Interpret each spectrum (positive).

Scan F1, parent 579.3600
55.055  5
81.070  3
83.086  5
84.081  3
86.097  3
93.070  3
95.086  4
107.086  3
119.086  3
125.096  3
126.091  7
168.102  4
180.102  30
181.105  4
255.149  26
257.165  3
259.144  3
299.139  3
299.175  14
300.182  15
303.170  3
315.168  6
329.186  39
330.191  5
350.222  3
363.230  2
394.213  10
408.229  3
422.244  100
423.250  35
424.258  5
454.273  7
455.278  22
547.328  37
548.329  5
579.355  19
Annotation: Low-mass fragments fit 83.086 C6H11+, 55.055 C4H7+. No formula scored well. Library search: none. Retention time: 223 s.

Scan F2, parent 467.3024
55.055  29 <C4H7+>
67.055  25 <C5H7+>
69.070  26 <C5H9+>
71.049  23 <C4H7O+>
79.054  26 <C6H7+>
81.070  100 <C6H9+>
83.086  38 <C6H11+>
85.065  47 <C5H9O+>
93.070  35 <C7H9+>
95.086  51 <C7H11+>
97.065  21 <C6H9O+>
99.044  28 <C5H7O2+>
99.080  71 <C6H11O+>
105.070  31 <C8H9+>
107.085  41 <C8H11+>
109.065  21 <C7H9O+>
109.101  27 <C8H13+>
119.086  39 <C9H11+>
121.101  27
123.080  25 <C8H11O+>
126.091  33
131.086  29 <C10H11+>
133.101  43
135.117  20
145.101  35 <C11H13+>
147.117  28 <C11H15+>
149.096  23 <C10H13O+>
157.101  21 <C12H13+>
159.117  29 <C12H15+>
161.132  21 <C12H17+>
171.117  21 <C13H15+>
173.132  20 <C13H17+>
180.102  22
185.133  22 <C14H17+>
209.133  20 <C16H17+>
412.287  21
Annotation: Tentative composition C26H43O7+. (p = 0.81). Retention time: 231 s.

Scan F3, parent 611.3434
108.081  15 <C7H10N+>
126.091  6 <C7H12NO+>
150.091  34 <C9H12NO+>
166.086  3
168.102  100 <C9H14NO2+>
169.105  3
180.102  30 <C10H14NO2+>
233.165  4
275.175  18 <C16H23N2O2+>
293.185  48 <C16H25N2O3+>
294.188  3
301.153  2
303.169  8 <C17H23N2O3+>
319.165  5 <C17H23N2O4+>
Annotation: Tentative composition C33H47N4O7+. Class: Tetrapyrroles and derivatives. (p = 0.85). Retention time: 230 s.

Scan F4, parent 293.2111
55.055  10 <C4H7+>
67.055  11 <C5H7+>
71.049  8 <C4H7O+>
71.086  12 <C5H11+>
81.070  16 <C6H9+>
83.049  15 <C5H7O+>
83.086  10 <C6H11+>
93.070  15 <C7H9+>
95.049  9 <C6H7O+>
95.086  16 <C7H11+>
99.080  12 <C6H11O+>
105.070  13 <C8H9+>
107.086  17 <C8H11+>
108.081  33
109.065  11 <C7H9O+>
109.101  12 <C8H13+>
119.086  14 <C9H11+>
121.101  10
123.080  19 <C8H11O+>
125.060  9 <C7H9O2+>
125.096  9 <C8H13O+>
127.112  10 <C8H15O+>
131.086  9 <C10H11+>
133.101  12
135.117  8
137.096  10 <C9H13O+>
145.101  10 <C11H13+>
147.117  11 <C11H15+>
149.096  13 <C10H13O+>
150.091  17
151.112  17 <C10H15O+>
159.117  9 <C12H15+>
168.102  100
259.176  13
275.200  20 <C18H27O2+ (H2O lost)>
293.212  13 <C18H29O3+ (precursor)>
Annotation: The ion is C18H29O3+. (p = 0.97). Retention time: 213 s.

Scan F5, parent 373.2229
55.055  41 <C4H7+>
67.055  14 <C5H7+>
69.070  19 <C5H9+>
79.054  14 <C6H7+>
81.070  15 <C6H9+>
83.086  100 <C6H11+>
93.070  20 <C7H9+>
95.085  10 <C7H11+>
97.101  53 <C7H13+>
107.085  23 <C8H11+>
109.101  7 <C8H13+>
110.071  14
111.080  43 <C7H11O+>
119.085  7 <C9H11+>
121.101  7
122.096  7
125.096  60 <C8H13O+>
129.091  20 <C7H13O2+>
133.101  7
135.080  7 <C9H11O+>
139.075  7 <C8H11O2+>
143.107  7 <C8H15O2+>
147.117  6 <C11H15+>
153.091  6 <C9H13O2+>
156.077  11
157.086  11 <C8H13O3+>
159.117  6 <C12H15+>
171.101  6 <C9H15O3+>
175.097  32 <C8H15O4+>
189.112  31 <C9H17O4+>
227.127  6 <C12H19O4+>
245.138  28 <C12H21O5+>
310.146  7
355.212  7 <C19H31O6+ (H2O lost)>
355.262  15
373.221  30 <C19H33O7+ (precursor)>
Annotation: Tentative composition C19H33O7+. (p = 0.88). Retention time: 214 s.

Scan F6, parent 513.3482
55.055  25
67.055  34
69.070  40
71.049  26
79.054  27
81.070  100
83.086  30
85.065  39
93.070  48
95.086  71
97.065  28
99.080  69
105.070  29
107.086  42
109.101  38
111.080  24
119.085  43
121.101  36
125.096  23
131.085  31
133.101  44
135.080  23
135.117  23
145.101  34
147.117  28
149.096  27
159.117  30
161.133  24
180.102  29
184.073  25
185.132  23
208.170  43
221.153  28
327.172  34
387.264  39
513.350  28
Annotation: Low-mass fragments fit 161.133 C12H17+, 159.117 C12H15+, 147.117 C11H15+, 145.101 C11H13+, 131.085 C10H11+, 119.085 C9H11+, 109.101 C8H13+, 107.086 C8H11+, 105.070 C8H9+, 95.086 C7H11+, 93.070 C7H9+, 83.086 C6H11+, 81.070 C6H9+, 79.054 C6H7+, 69.070 C5H9+, 67.055 C5H7+, 55.055 C4H7+. No formula scored well. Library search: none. Retention time: 244 s.

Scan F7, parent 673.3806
55.055  4
83.086  7 <C6H11+>
126.091  10 <C7H12NO+>
164.071  2
166.086  6 <C9H12NO2+>
168.102  3
180.067  3
180.102  25 <C10H14NO2+>
181.106  3
224.128  3
243.149  3
287.139  5 <C16H19N2O3+>
289.154  4
292.118  4
299.138  14 <C17H19N2O3+>
301.154  12 <C17H21N2O3+>
303.169  11 <C17H23N2O3+>
304.173  3
305.185  5 <C17H25N2O3+>
329.147  2
343.165  6 <C19H23N2O4+>
345.143  2
359.160  16 <C19H23N2O5+>
361.176  4 <C19H25N2O5+>
363.156  3
377.171  100 <C19H25N2O6+>
378.174  7
424.222  5 <C24H30N3O4+>
466.233  41 <C26H32N3O5+>
467.238  5
484.244  13 <C26H34N3O6+>
502.255  50 <C26H36N3O7+>
503.258  5
591.318  18 <C33H43N4O6+ (C2H10O3 lost)>
592.324  3
609.328  10 <C33H45N4O7+ (C2H8O2 lost)>
Annotation: Tentative composition C35H53N4O9+. (p = 0.53). Retention time: 236 s.

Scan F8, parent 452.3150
55.055  9 <C4H7+>
67.055  7 <C5H7+>
69.070  6 <C5H9+>
81.070  11 <C6H9+>
83.086  13 <C6H11+>
84.081  5 <C5H10N+>
85.065  6 <C5H9O+>
93.070  7 <C7H9+>
95.061  8 <C5H7N2+>
95.086  11 <C7H11+>
97.065  5 <C6H9O+>
97.101  5 <C7H13+>
99.044  6 <C5H7O2+>
99.080  5 <C6H11O+>
105.070  5 <C8H9+>
107.086  10 <C8H11+>
109.101  8 <C8H13+>
110.071  64 <C5H8N3+>
112.087  6 <C5H10N3+>
119.086  9 <C9H11+>
121.101  7
123.080  5 <C8H11O+>
125.096  9 <C8H13O+>
126.091  13 <C7H12NO+>
131.086  5 <C10H11+>
133.101  6
145.101  6 <C11H13+>
147.117  5 <C11H15+>
156.077  48 <C6H10N3O2+>
165.091  5 <C10H13O2+>
180.102  11 <C10H14NO2+>
335.182  14 <C17H25N3O4+•>
336.186  5
393.225  5
406.307  17 <C23H40N3O3+ (CH2O2 lost)>
452.315  100 <C24H42N3O5+ (precursor)>
Annotation: Tentative composition C24H42N3O5+. This scan alone may not settle the call. (p = 0.74). Retention time: 215 s.

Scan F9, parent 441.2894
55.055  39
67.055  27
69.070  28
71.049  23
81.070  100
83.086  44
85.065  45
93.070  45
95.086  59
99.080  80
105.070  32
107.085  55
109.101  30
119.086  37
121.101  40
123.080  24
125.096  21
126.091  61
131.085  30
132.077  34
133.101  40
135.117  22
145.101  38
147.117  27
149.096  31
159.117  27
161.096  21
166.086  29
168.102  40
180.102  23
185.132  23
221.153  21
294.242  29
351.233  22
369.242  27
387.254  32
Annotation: Low-mass fragments fit 159.117 C12H15+, 147.117 C11H15+, 145.101 C11H13+, 131.085 C10H11+, 119.086 C9H11+, 109.101 C8H13+, 107.085 C8H11+, 105.070 C8H9+, 95.086 C7H11+, 93.070 C7H9+, 83.086 C6H11+, 81.070 C6H9+, 69.070 C5H9+, 67.055 C5H7+, 55.055 C4H7+. Tentative formulas, best first: C30H37N2O+, score 0.28. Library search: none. Retention time: 219 s.

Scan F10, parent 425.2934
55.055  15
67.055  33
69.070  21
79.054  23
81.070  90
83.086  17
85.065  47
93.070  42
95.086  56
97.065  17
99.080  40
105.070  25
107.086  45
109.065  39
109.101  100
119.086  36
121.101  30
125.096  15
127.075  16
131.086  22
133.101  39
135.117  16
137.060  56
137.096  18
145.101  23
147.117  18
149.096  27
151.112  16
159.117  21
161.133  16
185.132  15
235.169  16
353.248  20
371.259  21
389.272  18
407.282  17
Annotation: Losses from the precursor: H2O to 407.282, 2 H2O to 389.272. Low-mass fragments fit 161.133 C12H17+, 159.117 C12H15+, 147.117 C11H15+, 145.101 C11H13+, 131.086 C10H11+, 119.086 C9H11+, 109.101 C8H13+, 107.086 C8H11+, 105.070 C8H9+, 95.086 C7H11+, 93.070 C7H9+, 83.086 C6H11+, 81.070 C6H9+, 79.054 C6H7+, 69.070 C5H9+, 67.055 C5H7+, 55.055 C4H7+. No formula scored well. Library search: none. Retention time: 235 s.

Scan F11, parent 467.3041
55.055  19 <C4H7+>
67.055  19 <C5H7+>
69.070  27 <C5H9+>
71.049  14 <C4H7O+>
79.054  17 <C6H7+>
81.070  100 <C6H9+>
83.086  24 <C6H11+>
85.065  55 <C5H9O+>
93.070  29 <C7H9+>
95.086  30 <C7H11+>
97.065  15 <C6H9O+>
99.080  91 <C6H11O+>
105.070  22 <C8H9+>
107.049  19 <C7H7O+>
107.085  26 <C8H11+>
109.065  15 <C7H9O+>
109.101  15 <C8H13+>
119.085  26 <C9H11+>
121.101  15
125.096  18 <C8H13O+>
126.091  20
131.085  22 <C10H11+>
133.065  17 <C9H9O+>
133.101  38
135.080  15 <C9H11O+>
145.101  25 <C11H13+>
147.117  21 <C11H15+>
149.096  15 <C10H13O+>
157.101  16 <C12H13+>
159.117  24 <C12H15+>
175.111  17 <C12H15O+>
180.102  14
183.116  15 <C14H15+>
193.122  14 <C12H17O2+>
413.269  15 <C26H37O4+ (3 H2O lost)>
447.347  15
Annotation: Tentative composition C26H43O7+. (p = 0.81). Retention time: 220 s.

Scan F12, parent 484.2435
67.055  2
81.070  7 <C6H9+>
83.086  3
85.065  3
93.070  3
95.086  4 <C7H11+>
99.080  4
105.070  2
107.086  3
108.081  24 <C7H10N+>
109.101  2
119.086  3
121.101  2
126.091  2
133.101  3
145.101  3
150.091  16 <C9H12NO+>
159.117  3
166.086  13 <C9H12NO2+>
180.102  31 <C10H14NO2+>
287.175  31 <C17H23N2O2+>
315.170  100 <C18H23N2O3+>
316.173  6
335.159  3
347.160  4 <C18H23N2O5+>
359.233  3
484.245  3 <C26H34N3O6+ (precursor)>
Annotation: Ion C26H34N3O6+, likely [M+H]+ of C26H33N3O6; structure open. (p = 0.74). Retention time: 223 s.

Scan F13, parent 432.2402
55.055  8 <C4H7+>
67.055  13 <C5H7+>
79.054  10 <C6H7+>
81.070  27 <C6H9+>
83.086  11 <C6H11+>
93.070  12 <C7H9+>
95.086  23 <C7H11+>
97.101  24 <C7H13+>
100.022  19 <C4H6NS+>
105.070  10 <C8H9+>
107.086  16 <C8H11+>
109.101  10 <C8H13+>
119.086  8 <C9H11+>
121.101  8
123.080  40 <C8H11O+>
125.096  38 <C8H13O+>
133.101  10
141.091  11 <C8H13O2+>
146.027  100 <C5H8NO2S+>
151.075  9 <C9H11O2+>
171.101  8 <C9H15O3+>
180.102  17 <C10H14NO2+>
181.106  8
187.096  11 <C9H15O4+>
189.112  32 <C9H17O4+>
201.094  9 <C10H17O2S+>
227.128  65 <C12H19O4+>
228.105  29 <C11H18NO2S+>
228.131  14
243.122  10 <C12H19O5+>
244.138  9 <C12H22NO2S+>
245.138  14 <C12H21O5+>
293.211  30 <C18H29O3+>
413.217  16
414.228  24
432.238  12 <C21H38NO6S+ (precursor)>
Annotation: Ion C21H38NO6S+, likely [M+H]+ of C21H37NO6S; structure open. This scan alone may not settle the call. (p = 0.73). Retention time: 225 s.

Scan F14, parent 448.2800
55.055  3
83.086  5 <C6H11+>
108.081  3
126.091  7 <C7H12NO+>
138.091  6 <C8H12NO+>
150.091  3
151.112  7 <C10H15O+>
156.077  3
162.091  4 <C10H12NO+>
166.086  8 <C9H12NO2+>
168.102  17 <C9H14NO2+>
180.102  100 <C10H14NO2+>
181.105  4
242.154  2
245.165  6 <C15H21N2O+>
260.164  2
270.149  2
287.175  8 <C17H23N2O2+>
288.157  5 <C12H22N3O5+>
293.184  4
293.211  8 <C18H29O3+>
305.185  29 <C17H25N2O3+>
430.270  18 <C24H36N3O4+ (H2O lost)>
431.274  2
448.282  3 <C24H38N3O5+ (precursor)>
Annotation: Tentative composition C24H38N3O5+. (p = 0.61). Retention time: 217 s.

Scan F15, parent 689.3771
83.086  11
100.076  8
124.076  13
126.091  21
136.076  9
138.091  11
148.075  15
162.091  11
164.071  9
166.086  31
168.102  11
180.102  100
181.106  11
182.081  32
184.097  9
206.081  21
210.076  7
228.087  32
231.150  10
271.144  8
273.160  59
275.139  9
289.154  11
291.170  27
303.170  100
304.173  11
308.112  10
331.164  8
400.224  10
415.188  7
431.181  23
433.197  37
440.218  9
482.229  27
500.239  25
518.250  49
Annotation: Low-mass fragments fit 83.086 C6H11+. No formula scored well. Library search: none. Retention time: 228 s.

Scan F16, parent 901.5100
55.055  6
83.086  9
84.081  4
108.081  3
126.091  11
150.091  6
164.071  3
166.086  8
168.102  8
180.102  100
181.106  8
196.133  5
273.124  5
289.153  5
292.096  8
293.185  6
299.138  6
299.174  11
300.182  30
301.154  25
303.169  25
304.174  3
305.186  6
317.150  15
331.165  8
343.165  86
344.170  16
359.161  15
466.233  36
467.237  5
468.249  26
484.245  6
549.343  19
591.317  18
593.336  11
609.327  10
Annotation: Low-mass fragments fit 83.086 C6H11+, 55.055 C4H7+. No formula scored well. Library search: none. Retention time: 222 s.

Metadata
Source: Homo sapiens
Instrument: Q Exactive
Preparation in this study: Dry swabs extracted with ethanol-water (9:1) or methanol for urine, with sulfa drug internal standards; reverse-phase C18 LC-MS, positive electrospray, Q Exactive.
Material: feces
Method: C18 positive ESI, Q Exactive
Extract: ethanol-water (9:1)
Clinical group: healthy
Title: Amerindians UrbanizationGradient
